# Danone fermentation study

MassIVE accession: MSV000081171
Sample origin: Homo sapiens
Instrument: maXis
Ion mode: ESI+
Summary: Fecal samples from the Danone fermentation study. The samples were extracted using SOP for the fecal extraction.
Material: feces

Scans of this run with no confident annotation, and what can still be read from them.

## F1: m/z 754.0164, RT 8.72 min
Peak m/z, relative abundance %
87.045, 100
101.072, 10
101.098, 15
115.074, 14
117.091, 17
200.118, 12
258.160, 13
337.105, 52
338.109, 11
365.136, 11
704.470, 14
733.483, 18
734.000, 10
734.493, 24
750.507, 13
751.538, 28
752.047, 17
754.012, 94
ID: Fragments with one fitting formula: 117.091 C6H13O2+, 87.045 C4H7O2+. Formula: undetermined. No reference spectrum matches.

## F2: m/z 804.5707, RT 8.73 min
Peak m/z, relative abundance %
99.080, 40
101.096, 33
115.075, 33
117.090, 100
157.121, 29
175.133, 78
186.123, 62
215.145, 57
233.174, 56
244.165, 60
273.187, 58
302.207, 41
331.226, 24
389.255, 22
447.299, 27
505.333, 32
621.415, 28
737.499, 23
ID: Fragments with one fitting formula: 101.096 C6H13O+, 99.080 C6H11O+. Formula: undetermined. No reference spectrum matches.

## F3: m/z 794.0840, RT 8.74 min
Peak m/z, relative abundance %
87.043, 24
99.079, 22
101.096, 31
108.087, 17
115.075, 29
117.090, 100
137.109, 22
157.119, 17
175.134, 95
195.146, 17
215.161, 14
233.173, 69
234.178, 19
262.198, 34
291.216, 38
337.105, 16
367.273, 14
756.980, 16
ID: Fragments with one fitting formula: 101.096 C6H13O+. Formula: undetermined. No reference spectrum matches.

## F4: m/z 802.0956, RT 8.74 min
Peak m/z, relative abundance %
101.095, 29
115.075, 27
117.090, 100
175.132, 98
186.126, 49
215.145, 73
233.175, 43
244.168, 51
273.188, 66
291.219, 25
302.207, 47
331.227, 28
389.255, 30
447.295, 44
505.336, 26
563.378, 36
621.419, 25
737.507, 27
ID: Fragments with one fitting formula: 115.075 C6H11O2+. Formula: undetermined. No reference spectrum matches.

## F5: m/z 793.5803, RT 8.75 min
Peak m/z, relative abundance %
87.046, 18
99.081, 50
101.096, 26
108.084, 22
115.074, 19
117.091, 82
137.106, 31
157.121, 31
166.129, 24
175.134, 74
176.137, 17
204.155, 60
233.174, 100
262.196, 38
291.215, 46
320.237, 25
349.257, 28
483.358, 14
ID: Fragments with one fitting formula: 137.106 C8H13N2+, 117.091 C6H13O2+, 101.096 C6H13O+. Formula: undetermined. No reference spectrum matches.

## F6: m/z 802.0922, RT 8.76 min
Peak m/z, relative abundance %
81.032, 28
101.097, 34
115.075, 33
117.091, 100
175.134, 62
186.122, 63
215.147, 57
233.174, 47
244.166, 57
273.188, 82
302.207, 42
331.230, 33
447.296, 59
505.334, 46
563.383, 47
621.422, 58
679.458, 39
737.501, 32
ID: Fragments with one fitting formula: 117.091 C6H13O2+, 101.097 C6H13O+. Formula: undetermined. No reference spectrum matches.

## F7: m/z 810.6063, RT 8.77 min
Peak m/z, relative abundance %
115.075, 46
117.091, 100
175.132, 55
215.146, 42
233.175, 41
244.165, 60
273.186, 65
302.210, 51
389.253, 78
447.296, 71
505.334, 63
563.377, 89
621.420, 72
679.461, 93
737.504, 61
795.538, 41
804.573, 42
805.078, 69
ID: Fragments with one fitting formula: 117.091 C6H13O2+. Formula: undetermined. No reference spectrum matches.

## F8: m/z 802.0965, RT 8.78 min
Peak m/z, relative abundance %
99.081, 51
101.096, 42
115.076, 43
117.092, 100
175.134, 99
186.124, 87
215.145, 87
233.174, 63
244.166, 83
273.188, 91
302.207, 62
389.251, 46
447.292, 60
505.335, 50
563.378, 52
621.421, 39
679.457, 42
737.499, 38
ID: Fragments with one fitting formula: 115.076 C6H11O2+, 101.096 C6H13O+, 99.081 C6H11O+. Formula: undetermined. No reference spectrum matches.

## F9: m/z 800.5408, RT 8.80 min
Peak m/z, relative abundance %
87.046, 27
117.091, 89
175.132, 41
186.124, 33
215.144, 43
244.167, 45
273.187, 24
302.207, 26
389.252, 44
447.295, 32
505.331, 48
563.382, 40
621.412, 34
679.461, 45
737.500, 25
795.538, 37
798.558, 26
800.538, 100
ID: Ion formula probably C43H79NO10P+. A better scan would help confirm this. (p = 0.72).
Assigned peaks: m/z 117.091 C6H13O2+; m/z 175.132 C9H19O3+; m/z 389.252 C20H37O7+; m/z 505.331 C29H48NO4P+•; m/z 563.382 C32H53NO7+•; m/z 621.412 C32H62O9P+ (C11H17NO lost); m/z 737.500 C41H72NO8P+•; m/z 800.538 precursor

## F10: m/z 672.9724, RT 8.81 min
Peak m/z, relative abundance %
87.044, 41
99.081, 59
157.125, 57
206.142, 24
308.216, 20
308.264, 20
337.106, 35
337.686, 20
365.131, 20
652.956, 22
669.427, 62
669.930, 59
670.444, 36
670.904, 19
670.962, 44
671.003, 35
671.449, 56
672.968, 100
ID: Fragments with one fitting formula: 99.081 C6H11O+, 87.044 C4H7O2+. Formula: undetermined. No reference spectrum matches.

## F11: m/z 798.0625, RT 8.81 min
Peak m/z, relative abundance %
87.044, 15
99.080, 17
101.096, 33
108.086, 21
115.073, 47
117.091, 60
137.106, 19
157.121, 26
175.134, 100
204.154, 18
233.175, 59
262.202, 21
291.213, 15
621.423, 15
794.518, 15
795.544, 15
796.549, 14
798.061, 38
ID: Fragments with one fitting formula: 117.091 C6H13O2+, 101.096 C6H13O+, 99.080 C6H11O+, 87.044 C4H7O2+. Formula: undetermined. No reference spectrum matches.

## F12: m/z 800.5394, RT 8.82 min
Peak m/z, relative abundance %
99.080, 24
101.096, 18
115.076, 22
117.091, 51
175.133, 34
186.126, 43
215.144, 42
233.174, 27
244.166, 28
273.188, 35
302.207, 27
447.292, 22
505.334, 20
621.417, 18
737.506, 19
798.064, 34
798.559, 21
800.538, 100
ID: Ion formula probably C43H79NO10P+. A better scan would help confirm this.

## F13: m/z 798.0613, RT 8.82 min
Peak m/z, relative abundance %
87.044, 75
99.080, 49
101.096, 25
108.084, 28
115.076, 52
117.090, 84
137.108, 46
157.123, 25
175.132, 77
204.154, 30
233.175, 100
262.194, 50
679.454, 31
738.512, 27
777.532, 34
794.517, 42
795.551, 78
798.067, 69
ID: Fragments with one fitting formula: 157.123 C9H17O2+, 115.076 C6H11O2+, 101.096 C6H13O+, 99.080 C6H11O+, 87.044 C4H7O2+. Formula: undetermined. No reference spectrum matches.

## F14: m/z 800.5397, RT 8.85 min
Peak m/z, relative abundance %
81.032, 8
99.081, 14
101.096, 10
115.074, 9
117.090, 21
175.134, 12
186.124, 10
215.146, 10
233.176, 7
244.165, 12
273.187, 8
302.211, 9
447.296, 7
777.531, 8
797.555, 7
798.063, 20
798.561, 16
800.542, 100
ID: Ion formula probably C43H79NO10P+. A better scan would help confirm this.

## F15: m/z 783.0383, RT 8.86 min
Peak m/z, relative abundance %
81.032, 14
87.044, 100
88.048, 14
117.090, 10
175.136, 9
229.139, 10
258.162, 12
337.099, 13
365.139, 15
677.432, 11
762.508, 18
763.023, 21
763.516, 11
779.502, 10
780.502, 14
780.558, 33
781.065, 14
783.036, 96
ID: Fragments with one fitting formula: 87.044 C4H7O2+. Formula: undetermined. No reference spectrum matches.

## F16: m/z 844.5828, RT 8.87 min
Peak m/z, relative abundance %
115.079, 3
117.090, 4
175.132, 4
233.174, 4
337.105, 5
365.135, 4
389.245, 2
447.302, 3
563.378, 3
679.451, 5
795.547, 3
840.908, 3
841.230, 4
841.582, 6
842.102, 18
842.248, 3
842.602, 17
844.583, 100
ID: Formula: undetermined. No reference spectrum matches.

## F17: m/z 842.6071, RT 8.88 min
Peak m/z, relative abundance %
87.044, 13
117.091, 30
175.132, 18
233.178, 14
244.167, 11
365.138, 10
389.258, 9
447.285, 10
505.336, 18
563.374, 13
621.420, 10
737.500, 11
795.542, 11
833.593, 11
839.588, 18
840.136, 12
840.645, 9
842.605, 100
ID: Fragments with one fitting formula: 117.091 C6H13O2+, 87.044 C4H7O2+. Formula: undetermined. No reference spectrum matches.

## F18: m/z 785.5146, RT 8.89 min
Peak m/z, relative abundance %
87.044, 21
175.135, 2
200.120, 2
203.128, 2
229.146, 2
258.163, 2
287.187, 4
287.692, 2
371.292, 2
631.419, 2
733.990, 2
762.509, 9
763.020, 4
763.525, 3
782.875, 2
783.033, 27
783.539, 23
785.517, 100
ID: Fragments with one fitting formula: 87.044 C4H7O2+. Formula: undetermined. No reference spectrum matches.

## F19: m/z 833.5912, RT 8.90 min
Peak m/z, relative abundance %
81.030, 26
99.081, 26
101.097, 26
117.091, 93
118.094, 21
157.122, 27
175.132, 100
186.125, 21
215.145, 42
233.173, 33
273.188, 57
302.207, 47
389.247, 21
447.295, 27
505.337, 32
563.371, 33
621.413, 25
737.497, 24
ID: Fragments with one fitting formula: 157.122 C9H17O2+, 117.091 C6H13O2+. Formula: undetermined. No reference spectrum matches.

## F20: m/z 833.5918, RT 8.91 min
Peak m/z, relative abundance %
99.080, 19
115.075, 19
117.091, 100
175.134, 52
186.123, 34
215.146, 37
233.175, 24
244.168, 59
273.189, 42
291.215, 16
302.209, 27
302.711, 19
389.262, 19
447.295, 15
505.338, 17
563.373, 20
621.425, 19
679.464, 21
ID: Fragments with one fitting formula: 117.091 C6H13O2+, 99.080 C6H11O+. Formula: undetermined. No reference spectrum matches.

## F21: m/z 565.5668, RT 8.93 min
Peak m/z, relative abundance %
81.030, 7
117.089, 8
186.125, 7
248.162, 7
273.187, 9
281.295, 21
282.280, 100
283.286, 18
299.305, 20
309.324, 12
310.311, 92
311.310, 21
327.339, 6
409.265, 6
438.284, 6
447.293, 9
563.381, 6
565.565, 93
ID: [M+H]+ of C36H72N2O2; probably N-[2-(hexadecanoylamino)ethyl]octadecanamide, CCCCCCCCCCCCCCCCCC(=O)NCCNC(=O)CCCCCCCCCCCCCCC or a near isomer. Class: Fatty Acyls. A better scan would help confirm this. (p = 0.71).
Assigned peaks: m/z 281.295 C18H37N2+; m/z 282.280 C18H36NO+; m/z 299.305 C18H39N2O+; m/z 310.311 C20H40NO+; m/z 565.565 precursor
Structure candidates for C36H72N2O2 [M+H]+, most likely first: N-[2-(hexadecanoylamino)ethyl]octadecanamide, CCCCCCCCCCCCCCCCCC(=O)NCCNC(=O)CCCCCCCCCCCCCCC 0.71; not listed 0.29

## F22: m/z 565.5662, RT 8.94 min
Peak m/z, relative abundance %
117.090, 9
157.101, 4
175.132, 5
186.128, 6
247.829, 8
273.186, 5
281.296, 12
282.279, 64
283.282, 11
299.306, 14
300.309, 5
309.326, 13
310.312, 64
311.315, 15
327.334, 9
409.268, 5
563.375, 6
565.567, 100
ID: The ion is C36H73N2O2+. Class: Fatty Acyls. A better scan would help confirm this. (p = 0.97).
Assigned peaks: m/z 117.090 C6H13O2+; m/z 157.101 C12H13+; m/z 281.296 C18H37N2+; m/z 282.279 C18H36NO+; m/z 299.306 C18H39N2O+; m/z 309.326 C20H41N2+; m/z 565.567 precursor

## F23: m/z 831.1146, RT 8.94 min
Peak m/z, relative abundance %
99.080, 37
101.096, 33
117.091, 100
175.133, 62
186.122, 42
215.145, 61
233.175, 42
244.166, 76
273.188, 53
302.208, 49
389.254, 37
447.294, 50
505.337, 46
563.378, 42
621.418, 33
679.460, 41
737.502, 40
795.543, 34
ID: Fragments with one fitting formula: 117.091 C6H13O2+, 101.096 C6H13O+, 99.080 C6H11O+. Formula: undetermined. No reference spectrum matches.

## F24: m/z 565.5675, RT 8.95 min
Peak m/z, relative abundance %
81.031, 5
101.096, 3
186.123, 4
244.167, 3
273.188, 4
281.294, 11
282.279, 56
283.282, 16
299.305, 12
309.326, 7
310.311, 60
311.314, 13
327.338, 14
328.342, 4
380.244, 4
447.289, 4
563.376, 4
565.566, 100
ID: [M+H]+ of C36H72N2O2; probably N-[2-(hexadecanoylamino)ethyl]octadecanamide, CCCCCCCCCCCCCCCCCC(=O)NCCNC(=O)CCCCCCCCCCCCCCC or a near isomer. Class: Fatty Acyls. A better scan would help confirm this. (p = 0.71).
Assigned peaks: m/z 101.096 C6H13O+; m/z 281.294 C18H37N2+; m/z 282.279 C18H36NO+; m/z 299.305 C18H39N2O+; m/z 309.326 C20H41N2+; m/z 310.311 C20H40NO+; m/z 565.566 precursor
Structure candidates for C36H72N2O2 [M+H]+, most likely first: N-[2-(hexadecanoylamino)ethyl]octadecanamide, CCCCCCCCCCCCCCCCCC(=O)NCCNC(=O)CCCCCCCCCCCCCCC 0.71; not listed 0.29

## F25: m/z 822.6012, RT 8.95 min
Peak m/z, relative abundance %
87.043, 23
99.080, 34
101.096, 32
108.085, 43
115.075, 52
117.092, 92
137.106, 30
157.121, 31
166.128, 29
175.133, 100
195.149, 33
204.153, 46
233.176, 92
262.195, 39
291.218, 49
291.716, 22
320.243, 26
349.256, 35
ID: Fragments with one fitting formula: 115.075 C6H11O2+, 101.096 C6H13O+, 99.080 C6H11O+. Formula: undetermined. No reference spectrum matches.
